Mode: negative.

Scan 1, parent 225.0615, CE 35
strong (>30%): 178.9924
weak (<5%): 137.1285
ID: Ion formula probably C7H13O8-. Much of the strong signal is not assigned to this ion. The spectrum may be mixed. Elutes at 1092 s.

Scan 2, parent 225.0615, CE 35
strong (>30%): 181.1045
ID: Ion formula probably C7H13O8-. A better scan would help confirm this. Much of the strong signal is not assigned to this ion. The spectrum may be mixed. Elutes at 1090 s.

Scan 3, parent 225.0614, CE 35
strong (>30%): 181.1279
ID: Ion formula probably C7H13O8-. A better scan would help confirm this. Much of the strong signal is not assigned to this ion. Elutes at 1095 s.

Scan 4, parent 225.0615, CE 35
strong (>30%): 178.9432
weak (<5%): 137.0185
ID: Ion formula probably C7H13O8-. A better scan would help confirm this. Much of the strong signal is not assigned to this ion. Elutes at 1096 s.

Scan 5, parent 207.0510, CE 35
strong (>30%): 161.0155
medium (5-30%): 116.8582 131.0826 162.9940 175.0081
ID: Ion formula probably C7H11O7-. A better scan would help confirm this. Much of the strong signal is not assigned to this ion. Elutes at 1095 s.

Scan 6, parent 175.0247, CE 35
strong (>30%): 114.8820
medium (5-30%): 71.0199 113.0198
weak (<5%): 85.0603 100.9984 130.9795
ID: Composition C6H7O6-; not identified further. A better scan would help confirm this. Much of the strong signal is not assigned to this ion. Elutes at 1089 s.

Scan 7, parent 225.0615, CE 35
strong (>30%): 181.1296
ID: Ion formula probably C7H13O8-. A better scan would help confirm this. Much of the strong signal is not assigned to this ion. Elutes at 1097 s.

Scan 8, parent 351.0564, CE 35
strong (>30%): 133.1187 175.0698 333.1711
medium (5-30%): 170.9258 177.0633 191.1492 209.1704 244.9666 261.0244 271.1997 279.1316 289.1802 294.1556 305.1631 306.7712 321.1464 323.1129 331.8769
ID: Ion formula probably C12H15O12-. This ion alone may not settle the call. Much of the strong signal is not assigned to this ion. Elutes at 1098 s.

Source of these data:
Listed for the study as a whole: Petroselinum crispum, blank sample
Acquired on: LTQ-FT (Thermo Fisher Scientific)
Run details: treatment: greenhouse grown; organism: Petroselinum crispum; tissue: shoot; cultivar: Paramount
Dataset: LC-MS analysis of parsley
